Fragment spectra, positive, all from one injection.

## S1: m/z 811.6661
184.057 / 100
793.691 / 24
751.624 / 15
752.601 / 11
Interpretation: Best ion formula, uncertain: C47H92N2O6P+. This scan alone may not settle the call. Some main peaks are unassigned, so the spectrum may be mixed. It comes off at 22.4 min.

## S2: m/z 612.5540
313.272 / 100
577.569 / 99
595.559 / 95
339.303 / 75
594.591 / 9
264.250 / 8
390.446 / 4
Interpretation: Best ion formula, uncertain: C37H74NO5+. This scan alone may not settle the call. It comes off at 23.1 min.

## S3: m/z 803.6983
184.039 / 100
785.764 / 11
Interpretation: Best ion formula, uncertain: C46H96N2O6P+. It comes off at 23.9 min.

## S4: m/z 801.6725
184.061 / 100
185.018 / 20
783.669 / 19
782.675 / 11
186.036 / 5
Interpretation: Best ion formula, uncertain: C46H92N2O6P+. What was isolated is the M+2 isotope of that ion. It comes off at 22.7 min.

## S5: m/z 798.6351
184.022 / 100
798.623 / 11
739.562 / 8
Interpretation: Best ion formula, uncertain: C46H89NO7P+. This scan alone may not settle the call. Some main peaks are unassigned, so the spectrum may be mixed. It comes off at 22.2 min.

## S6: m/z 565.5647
282.279 / 100 (C18H36NO+)
310.310 / 100 (C20H40NO+)
327.337 / 47 (C20H43N2O+)
299.306 / 46 (C18H39N2O+)
281.295 / 27 (C18H37N2+)
309.327 / 27 (C20H41N2+)
311.314 / 16
283.282 / 14
328.340 / 8
300.309 / 7
565.567 / 4 (C36H73N2O2+ (precursor))
Interpretation: [M+H]+ of C36H72N2O2; probably N-[2-(hexadecanoylamino)ethyl]octadecanamide, CCCCCCCCCCCCCCCCCC(=O)NCCNC(=O)CCCCCCCCCCCCCCC or a near isomer. Likely class: Fatty Acyls. (p = 0.73). It comes off at 22.7 min.
Chance of each structure for C36H72N2O2 [M+H]+: 0.73 N-[2-(hexadecanoylamino)ethyl]octadecanamide, CCCCCCCCCCCCCCCCCC(=O)NCCNC(=O)CCCCCCCCCCCCCCC; 0.27 other

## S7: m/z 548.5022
107.049 / 100 (C7H7O+)
149.060 / 72 (C9H9O2+)
167.070 / 12 (C9H11O3+)
163.112 / 11 (C11H15O+)
219.175 / 4
205.121 / 4 (C13H17O2+)
121.064 / 4
Interpretation: [M+NH4]+ of C35H62O3; probably Irganox 1076, CCCCCCCCCCCCCCCCCCOC(=O)CCc1cc(C(C)(C)C)c(O)c(C(C)(C)C)c1 or a near isomer. Likely class: Fatty Acyls. (p = 0.82). It comes off at 23.2 min.
Chance of each structure for C35H62O3 [M+NH4]+: 0.82 Irganox 1076, CCCCCCCCCCCCCCCCCCOC(=O)CCc1cc(C(C)(C)C)c(O)c(C(C)(C)C)c1; 0.18 other

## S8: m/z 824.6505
184.050 / 100
764.634 / 32 (C46H87NO5P+ (C2H4O2 lost))
765.628 / 13
763.655 / 3
Interpretation: Ion C48H91NO7P+, likely [M+H]+ of C48H90NO7P; structure open. This scan alone may not settle the call. (p = 0.79). It comes off at 22.8 min.

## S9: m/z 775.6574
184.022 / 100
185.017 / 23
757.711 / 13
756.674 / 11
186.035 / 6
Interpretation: Best ion formula, uncertain: C44H90N2O6P+. What was isolated is the M+2 isotope of that ion. It comes off at 22.5 min.

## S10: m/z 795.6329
612.569 / 100
736.562 / 42 (C41H80NNaO6P+ (C3H9N lost))
613.573 / 36
737.565 / 17
146.982 / 15 (C2H5NaO4P+)
795.635 / 3 (C44H89N2NaO6P+ (precursor))
Interpretation: Ion C44H89N2NaO6P+, likely [M+Na]+ of C44H89N2O6P; structure open. Likely class: Sphingolipids. (p = 0.78). It comes off at 22.5 min.

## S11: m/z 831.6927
184.004 / 100 (C6H5N2O3P+•)
813.651 / 21
801.965 / 5
Interpretation: Ion C47H96N2O7P+, likely [M+H]+ of C47H95N2O7P; structure open. This scan alone may not settle the call. (p = 0.79). It comes off at 22.4 min.

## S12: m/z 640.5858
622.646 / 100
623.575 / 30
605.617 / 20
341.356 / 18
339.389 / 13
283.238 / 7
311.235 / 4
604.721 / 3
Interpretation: Best ion formula, uncertain: C39H78NO5+. This scan alone may not settle the call. Some main peaks are unassigned, so the spectrum may be mixed. It comes off at 24.2 min.

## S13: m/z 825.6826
184.044 / 100
807.704 / 22
765.640 / 12 (C46H88NO5P+•)
766.619 / 11
Interpretation: Probably SM 43:3;O2, C48H93N2O6P, as [M+H]+. This scan alone may not settle the call. (p = 0.78). It comes off at 22.4 min.

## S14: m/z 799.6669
184.037 / 100 (C4H11NO5P+)
782.736 / 22
781.762 / 15
185.007 / 12
783.725 / 5
Interpretation: A weak lead: SM 41:2;O2, C46H91N2O6P, [M+H]+. (p = 0.56). It comes off at 22.4 min.

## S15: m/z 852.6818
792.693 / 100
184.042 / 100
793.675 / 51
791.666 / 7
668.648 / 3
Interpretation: Best ion formula, uncertain: C50H95NO7P+. This scan alone may not settle the call. It comes off at 23.9 min.

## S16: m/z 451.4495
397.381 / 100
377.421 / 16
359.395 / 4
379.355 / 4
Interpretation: Best ion formula, uncertain: C30H59O2+. Another ion of the same compound would help confirm this. Some main peaks are unassigned, so the spectrum may be mixed. It comes off at 23.0 min.

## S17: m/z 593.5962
310.310 / 100 (C20H40NO+)
327.337 / 50 (C20H43N2O+)
309.327 / 28 (C20H41N2+)
311.314 / 16
328.340 / 8
Interpretation: [M+H]+ of C38H76N2O2; probably CCCCCCCCCCCCCCCCCC(=O)NCCNC(=O)CCCCCCCCCCCCCCCCC or a near isomer. Likely class: Fatty Acyls. (p = 0.75). It comes off at 23.8 min.
Chance of each structure for C38H76N2O2 [M+H]+: 0.75 CCCCCCCCCCCCCCCCCC(=O)NCCNC(=O)CCCCCCCCCCCCCCCCC; 0.25 other

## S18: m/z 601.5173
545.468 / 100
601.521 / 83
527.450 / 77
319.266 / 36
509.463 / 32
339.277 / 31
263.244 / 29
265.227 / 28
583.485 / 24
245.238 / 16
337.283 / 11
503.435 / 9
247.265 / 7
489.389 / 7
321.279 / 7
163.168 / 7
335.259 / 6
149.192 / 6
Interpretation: Best ion formula, uncertain: C39H69O4+. This scan alone may not settle the call. It comes off at 22.3 min.

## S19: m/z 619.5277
619.529 / 100 (C39H71O5+ (precursor))
545.493 / 61 (C36H65O3+ (C3H6O2 lost))
527.483 / 56 (C36H63O2+ (C3H8O3 lost))
601.519 / 44 (C39H69O4+ (H2O lost))
95.085 / 19 (C7H11+)
109.101 / 17 (C8H13+)
121.101 / 13 (C9H13+)
97.101 / 13 (C7H13+)
135.117 / 12 (C10H15+)
123.117 / 12 (C9H15+)
509.471 / 9 (C36H61O+)
149.133 / 8 (C11H17+)
263.237 / 8 (C18H31O+)
147.117 / 7 (C11H15+)
111.117 / 7 (C8H15+)
161.133 / 7 (C12H17+)
337.274 / 7 (C21H37O3+)
137.133 / 7 (C10H17+)
Interpretation: Ion C39H71O5+, likely [M+H]+ of C39H70O5; structure open. (p = 0.85). It comes off at 22.4 min.

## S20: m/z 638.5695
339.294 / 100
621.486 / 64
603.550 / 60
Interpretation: Best ion formula, uncertain: C39H76NO5+. Some main peaks are unassigned, so the spectrum may be mixed. It comes off at 23.2 min.

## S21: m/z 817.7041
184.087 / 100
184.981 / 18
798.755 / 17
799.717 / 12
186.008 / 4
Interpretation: Best ion formula, uncertain: C47H96N2O6P+. What was isolated is the M+2 isotope of that ion. (p = 0.70). It comes off at 24.0 min.

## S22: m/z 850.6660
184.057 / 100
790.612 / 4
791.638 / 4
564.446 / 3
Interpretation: The ion is C50H93NO7P+. This scan alone may not settle the call. It comes off at 22.8 min.

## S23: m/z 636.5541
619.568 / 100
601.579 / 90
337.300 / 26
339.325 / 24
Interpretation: Best ion formula, uncertain: C39H74NO5+. This scan alone may not settle the call. Some main peaks are unassigned, so the spectrum may be mixed. It comes off at 22.5 min.

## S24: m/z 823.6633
640.601 / 100
764.593 / 43 (C43H84NNaO6P+ (C3H9N lost))
641.604 / 35
765.596 / 17
146.982 / 14 (C2H5NaO4P+)
823.668 / 4 (C46H93N2NaO6P+ (precursor))
Interpretation: Ion C46H93N2NaO6P+, likely [M+Na]+ of C46H93N2O6P; structure open. Likely class: Sphingolipids. (p = 0.90). It comes off at 23.6 min.

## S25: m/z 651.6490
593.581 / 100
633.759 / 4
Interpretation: Reads as inorganic or metal-containing ion. (p = 0.65). It comes off at 23.8 min.

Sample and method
Organism: Homo sapiens
Method: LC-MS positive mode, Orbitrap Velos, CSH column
Extract: modified Folch chloroform/methanol
Material: plasma
Study: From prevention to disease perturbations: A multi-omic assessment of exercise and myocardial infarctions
